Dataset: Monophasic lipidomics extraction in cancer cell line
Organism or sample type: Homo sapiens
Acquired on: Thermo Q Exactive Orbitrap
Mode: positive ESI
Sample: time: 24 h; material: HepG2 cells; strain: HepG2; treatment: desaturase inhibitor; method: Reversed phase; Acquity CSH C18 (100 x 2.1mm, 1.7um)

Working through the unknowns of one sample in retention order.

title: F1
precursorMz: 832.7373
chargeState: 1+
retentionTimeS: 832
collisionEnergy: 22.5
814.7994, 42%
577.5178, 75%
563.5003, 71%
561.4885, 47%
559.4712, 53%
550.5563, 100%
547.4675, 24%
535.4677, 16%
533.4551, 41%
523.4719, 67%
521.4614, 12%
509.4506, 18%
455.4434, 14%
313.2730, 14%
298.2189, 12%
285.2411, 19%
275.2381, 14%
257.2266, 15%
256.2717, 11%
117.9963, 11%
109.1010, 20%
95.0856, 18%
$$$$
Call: Tentative composition C52H98NO6+. Estimated probability 0.77.
Annotated peaks: 95.0856 = C7H11+ | 109.1010 = C8H13+ | 257.2266 = C19H29+ | 275.2381 = C19H31O+ | 285.2411 = C17H33O3+ | 313.2730 = C19H37O3+ | 455.4434 = C29H59O3+ | 523.4719 = C33H63O4+ | 533.4551 = C34H61O4+ | 550.5563 = C36H72NO2+ | 559.4712 = C36H63O4+ | 561.4885 = C36H65O4+ | 563.5003 = C36H67O4+ | 577.5178 = C37H69O4+

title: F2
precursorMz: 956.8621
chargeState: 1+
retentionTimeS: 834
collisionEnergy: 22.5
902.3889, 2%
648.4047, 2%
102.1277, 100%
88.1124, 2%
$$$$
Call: Tentative composition C61H114NO6+. Estimated probability 0.72.

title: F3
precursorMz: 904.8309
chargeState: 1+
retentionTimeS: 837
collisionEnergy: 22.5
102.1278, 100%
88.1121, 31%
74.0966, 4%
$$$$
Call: Tentative composition C57H110NO6+. Estimated probability 0.86.

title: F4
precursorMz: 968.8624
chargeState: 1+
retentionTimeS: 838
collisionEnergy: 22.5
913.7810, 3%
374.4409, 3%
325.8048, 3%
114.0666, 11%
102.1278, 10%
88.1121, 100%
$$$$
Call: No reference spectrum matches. Formula: undetermined. Fragments with one fitting formula: 102.1278 C6H16N+, 88.1121 C5H14N+.

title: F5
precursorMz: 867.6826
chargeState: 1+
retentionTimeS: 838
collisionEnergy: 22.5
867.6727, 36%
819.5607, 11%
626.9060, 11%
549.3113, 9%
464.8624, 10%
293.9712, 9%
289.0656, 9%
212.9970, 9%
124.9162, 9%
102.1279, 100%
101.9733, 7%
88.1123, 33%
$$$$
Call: The ion is C53H96KO6+. Another ion of the same compound would help confirm this. Some main peaks are unassigned, so the spectrum may be mixed.

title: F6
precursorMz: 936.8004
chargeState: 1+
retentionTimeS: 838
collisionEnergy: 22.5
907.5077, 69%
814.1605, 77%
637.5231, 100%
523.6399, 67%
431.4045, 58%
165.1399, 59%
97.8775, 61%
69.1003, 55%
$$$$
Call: Tentative composition C60H106NO6+. Some main peaks are unassigned, so the spectrum may be mixed.

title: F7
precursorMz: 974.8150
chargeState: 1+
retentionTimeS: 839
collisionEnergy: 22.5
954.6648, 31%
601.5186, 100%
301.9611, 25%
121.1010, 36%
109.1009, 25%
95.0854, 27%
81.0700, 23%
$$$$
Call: Likely formula C63H104O6 ([M+NH4]+, ion C63H108NO6+). Likely class: Glycerolipids. Estimated probability 0.81.
Annotated peaks: 81.0700 = C6H9+ | 95.0854 = C7H11+ | 109.1009 = C8H13+ | 121.1010 = C9H13+ | 601.5186 = C39H69O4+

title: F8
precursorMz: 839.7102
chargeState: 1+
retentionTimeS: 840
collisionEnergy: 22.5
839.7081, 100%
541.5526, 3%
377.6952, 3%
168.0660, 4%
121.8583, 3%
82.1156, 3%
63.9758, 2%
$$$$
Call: The ion is C52H96NaO6+. Another ion of the same compound would help confirm this.

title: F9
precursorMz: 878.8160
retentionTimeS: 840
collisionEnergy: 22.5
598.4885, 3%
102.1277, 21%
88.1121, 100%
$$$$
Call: Tentative composition C55H108NO6+. Likely class: Glycerolipids. Estimated probability 0.83. The spectrum may be mixed.

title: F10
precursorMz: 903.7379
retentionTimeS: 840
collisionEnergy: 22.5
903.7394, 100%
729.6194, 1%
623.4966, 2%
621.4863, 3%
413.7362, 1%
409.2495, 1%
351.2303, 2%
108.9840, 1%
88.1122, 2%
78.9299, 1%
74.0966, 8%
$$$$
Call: The ion is C57H100NaO6+. This scan alone may not settle the call.

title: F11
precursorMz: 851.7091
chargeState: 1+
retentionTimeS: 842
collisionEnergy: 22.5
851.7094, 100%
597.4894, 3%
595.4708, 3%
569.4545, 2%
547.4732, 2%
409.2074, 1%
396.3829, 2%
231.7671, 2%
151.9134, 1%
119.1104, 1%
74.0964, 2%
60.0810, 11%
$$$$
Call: Tentative composition C53H96NaO6+. This scan alone may not settle the call.

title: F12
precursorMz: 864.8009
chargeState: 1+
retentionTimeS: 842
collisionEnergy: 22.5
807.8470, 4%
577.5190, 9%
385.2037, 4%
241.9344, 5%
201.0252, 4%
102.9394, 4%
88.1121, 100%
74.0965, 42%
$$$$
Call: Tentative composition C54H106NO6+. Estimated probability 0.79.
Annotated peaks: 577.5190 = C37H69O4+

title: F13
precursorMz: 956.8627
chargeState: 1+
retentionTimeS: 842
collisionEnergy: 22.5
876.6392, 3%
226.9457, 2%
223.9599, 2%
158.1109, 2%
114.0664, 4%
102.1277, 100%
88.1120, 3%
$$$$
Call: Tentative composition C61H114NO6+. Estimated probability 0.72.

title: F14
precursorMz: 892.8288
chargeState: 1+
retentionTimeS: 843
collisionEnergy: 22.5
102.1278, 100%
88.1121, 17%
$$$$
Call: Tentative composition C56H110NO6+. Estimated probability 0.83.

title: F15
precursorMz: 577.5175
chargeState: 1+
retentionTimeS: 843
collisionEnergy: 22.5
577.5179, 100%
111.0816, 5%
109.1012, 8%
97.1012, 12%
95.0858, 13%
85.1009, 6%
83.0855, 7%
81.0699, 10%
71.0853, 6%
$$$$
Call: Likely formula C37H70O5 ([M+H-H2O]+, ion C37H69O4+). Likely class: Glycerolipids. This scan alone may not settle the call. Estimated probability 0.83.
Annotated peaks: 71.0853 = C5H11+ | 81.0699 = C6H9+ | 83.0855 = C6H11+ | 85.1009 = C6H13+ | 95.0858 = C7H11+ | 97.1012 = C7H13+ | 109.1012 = C8H13+ | 577.5179 = precursor

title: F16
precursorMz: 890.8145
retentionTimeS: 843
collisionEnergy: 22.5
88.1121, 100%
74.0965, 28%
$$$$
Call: Tentative composition C56H108NO6+. This scan alone may not settle the call. Estimated probability 0.82.

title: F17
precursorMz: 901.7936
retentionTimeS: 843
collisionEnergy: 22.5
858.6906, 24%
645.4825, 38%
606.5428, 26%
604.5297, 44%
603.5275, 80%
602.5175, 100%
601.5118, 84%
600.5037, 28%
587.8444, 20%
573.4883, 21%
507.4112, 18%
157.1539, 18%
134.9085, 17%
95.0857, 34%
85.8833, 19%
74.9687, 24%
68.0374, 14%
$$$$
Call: Tentative composition C56H105N2O6+. Another ion of the same compound would help confirm this. Estimated probability 0.85. The spectrum may be mixed.
Annotated peaks: 95.0857 = C7H11+ | 573.4883 = C37H65O4+ | 601.5118 = C34H69N2O6+ | 602.5175 = C38H68NO4+ | 603.5275 = C34H71N2O6+ | 604.5297 = C38H70NO4+ | 606.5428 = C38H72NO4+

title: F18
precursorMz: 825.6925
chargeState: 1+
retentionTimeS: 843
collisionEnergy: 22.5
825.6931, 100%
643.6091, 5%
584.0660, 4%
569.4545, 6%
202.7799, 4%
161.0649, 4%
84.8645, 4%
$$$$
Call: The ion is C51H94NaO6+. This scan alone may not settle the call.

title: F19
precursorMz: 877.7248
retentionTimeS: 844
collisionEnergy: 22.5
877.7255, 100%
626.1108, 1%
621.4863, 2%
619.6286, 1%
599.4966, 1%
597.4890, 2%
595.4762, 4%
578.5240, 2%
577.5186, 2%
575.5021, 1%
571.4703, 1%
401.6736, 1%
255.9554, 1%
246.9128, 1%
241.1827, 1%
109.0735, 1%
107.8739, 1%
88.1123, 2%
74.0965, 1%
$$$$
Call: Tentative composition C55H98NaO6+. This scan alone may not settle the call.

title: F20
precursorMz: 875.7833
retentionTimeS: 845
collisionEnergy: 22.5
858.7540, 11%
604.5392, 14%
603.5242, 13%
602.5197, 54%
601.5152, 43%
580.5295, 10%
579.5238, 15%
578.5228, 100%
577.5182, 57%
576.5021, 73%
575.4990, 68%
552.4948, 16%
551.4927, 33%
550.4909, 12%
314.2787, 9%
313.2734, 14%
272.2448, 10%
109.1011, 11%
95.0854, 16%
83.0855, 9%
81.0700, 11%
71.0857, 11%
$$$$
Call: Tentative composition C54H103N2O6+. Another ion of the same compound would help confirm this. Estimated probability 0.61.
Annotated peaks: 71.0857 = C5H11+ | 81.0700 = C6H9+ | 83.0855 = C6H11+ | 95.0854 = C7H11+ | 109.1011 = C8H13+ | 313.2734 = C19H37O3+ | 575.4990 = C32H67N2O6+ | 858.7540 = C54H100NO6+

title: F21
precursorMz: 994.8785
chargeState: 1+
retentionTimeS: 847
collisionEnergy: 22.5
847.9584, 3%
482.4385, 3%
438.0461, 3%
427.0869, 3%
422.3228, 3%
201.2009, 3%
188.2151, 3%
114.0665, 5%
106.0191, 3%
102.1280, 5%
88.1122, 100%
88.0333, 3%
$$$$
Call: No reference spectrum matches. Formula: undetermined. Fragments with one fitting formula: 102.1280 C6H16N+, 88.1122 C5H14N+.

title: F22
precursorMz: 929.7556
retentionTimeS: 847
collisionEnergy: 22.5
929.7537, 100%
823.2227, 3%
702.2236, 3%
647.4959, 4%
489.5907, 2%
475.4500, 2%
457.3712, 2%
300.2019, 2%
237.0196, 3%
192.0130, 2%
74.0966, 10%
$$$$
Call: The ion is C59H102NaO6+. Another ion of the same compound would help confirm this.
